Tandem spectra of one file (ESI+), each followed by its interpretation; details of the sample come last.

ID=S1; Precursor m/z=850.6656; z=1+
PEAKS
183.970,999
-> Ion formula probably C50H93NO7P+. This scan alone may not settle the call. Much of the strong signal is not assigned to this ion. RT 22.9 min.

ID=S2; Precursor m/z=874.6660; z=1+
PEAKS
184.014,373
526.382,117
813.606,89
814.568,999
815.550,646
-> Ion formula probably C52H93NO7P+. This scan alone may not settle the call. Much of the strong signal is not assigned to this ion. RT 22.9 min.

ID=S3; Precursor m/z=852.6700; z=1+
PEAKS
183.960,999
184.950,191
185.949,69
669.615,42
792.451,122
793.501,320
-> Ion formula probably C50H93NO7P+. What was isolated is the M+2 isotope of that ion. RT 22.9 min.

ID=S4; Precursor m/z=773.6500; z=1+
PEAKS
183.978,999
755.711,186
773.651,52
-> Ion formula probably C44H90N2O6P+. This scan alone may not settle the call. RT 22.9 min.

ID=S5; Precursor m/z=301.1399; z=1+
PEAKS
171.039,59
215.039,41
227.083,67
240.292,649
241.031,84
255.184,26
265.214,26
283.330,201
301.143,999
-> The ion is C16H22NaO4+. This ion alone may not settle the call. RT 23.0 min.

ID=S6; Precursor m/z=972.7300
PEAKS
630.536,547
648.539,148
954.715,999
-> Ion formula probably C54H102NO13+. This scan alone may not settle the call. RT 23.0 min.

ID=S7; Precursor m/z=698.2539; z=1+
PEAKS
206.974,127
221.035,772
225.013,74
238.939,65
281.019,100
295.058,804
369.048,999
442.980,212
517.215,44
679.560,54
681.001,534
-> Reads as siloxane background ion. This scan alone may not settle the call. (p = 0.93). RT 23.1 min.

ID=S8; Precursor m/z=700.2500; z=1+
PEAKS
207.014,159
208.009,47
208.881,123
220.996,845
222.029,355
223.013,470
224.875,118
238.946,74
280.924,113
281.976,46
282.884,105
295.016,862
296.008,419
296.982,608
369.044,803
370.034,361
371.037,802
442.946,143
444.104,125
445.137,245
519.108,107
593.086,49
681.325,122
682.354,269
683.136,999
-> Reads as siloxane background ion. This scan alone may not settle the call. (p = 0.93). RT 23.1 min.

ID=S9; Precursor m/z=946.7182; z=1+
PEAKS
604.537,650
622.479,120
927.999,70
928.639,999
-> Ion formula probably C52H100NO13+. This scan alone may not settle the call. Much of the strong signal is not assigned to this ion. RT 23.1 min.

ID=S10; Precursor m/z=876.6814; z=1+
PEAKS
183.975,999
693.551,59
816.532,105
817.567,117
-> Ion formula probably C52H95NO7P+. This scan alone may not settle the call. Much of the strong signal is not assigned to this ion. RT 23.2 min.

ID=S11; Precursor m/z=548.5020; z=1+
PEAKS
107.049,999 [C7H7O+]
149.060,516 [C9H9O2+]
163.112,130 [C11H15O+]
167.070,51 [C9H11O3+]
219.174,52 [C15H23O+]
-> Likely Irganox 1076, CCCCCCCCCCCCCCCCCCOC(=O)CCc1cc(C(C)(C)C)c(O)c(C(C)(C)C)c1 or a close isomer (C35H62O3, [M+NH4]+). Likely class: Fatty Acyls. (p = 0.79). RT 23.2 min.
Possible structures for C35H62O3 [M+NH4]+ (probability): Irganox 1076, CCCCCCCCCCCCCCCCCCOC(=O)CCc1cc(C(C)(C)C)c(O)c(C(C)(C)C)c1: 79% | other: 21%

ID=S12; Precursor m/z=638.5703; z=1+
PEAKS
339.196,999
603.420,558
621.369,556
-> Ion formula probably C39H76NO5+. Much of the strong signal is not assigned to this ion. RT 23.3 min.

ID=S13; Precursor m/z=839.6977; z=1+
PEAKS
184.017,999 [C7H7NO3P+]
779.530,186
780.557,208
821.626,295
-> Probably SM 44:3;O2, C49H95N2O6P, as [M+H]+. This scan alone may not settle the call. (p = 0.74). RT 23.3 min.

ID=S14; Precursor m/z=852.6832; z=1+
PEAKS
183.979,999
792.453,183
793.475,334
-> A weak lead: PC O-42:4, C50H94NO7P, [M+H]+. This scan alone may not settle the call. (p = 0.67). RT 23.3 min.

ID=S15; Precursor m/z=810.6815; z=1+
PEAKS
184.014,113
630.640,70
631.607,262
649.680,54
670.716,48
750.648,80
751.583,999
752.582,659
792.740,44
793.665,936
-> Ion formula probably C48H92NO8+. This scan alone may not settle the call. Much of the strong signal is not assigned to this ion. RT 23.5 min.

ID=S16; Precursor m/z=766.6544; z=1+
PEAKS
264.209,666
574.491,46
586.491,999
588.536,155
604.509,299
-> The ion is C46H88NO7+. This scan alone may not settle the call. RT 23.5 min.

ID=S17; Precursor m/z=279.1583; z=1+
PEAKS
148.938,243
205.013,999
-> Ion formula probably C16H23O4+. Much of the strong signal is not assigned to this ion. RT 23.5 min.

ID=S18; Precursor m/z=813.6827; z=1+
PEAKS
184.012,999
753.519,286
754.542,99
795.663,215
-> Ion formula probably C47H94N2O6P+. This scan alone may not settle the call. RT 23.6 min.

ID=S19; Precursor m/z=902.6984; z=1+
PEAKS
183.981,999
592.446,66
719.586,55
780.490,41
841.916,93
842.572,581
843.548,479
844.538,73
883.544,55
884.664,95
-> Ion formula probably C54H97NO7P+. This scan alone may not settle the call. Much of the strong signal is not assigned to this ion. RT 23.6 min.

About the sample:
Organism: Homo sapiens
Mass spectrometer: LTQ Velos ETD
Material: blood plasma
Method: LC-MS/MS lipidomics, positive mode
Clinical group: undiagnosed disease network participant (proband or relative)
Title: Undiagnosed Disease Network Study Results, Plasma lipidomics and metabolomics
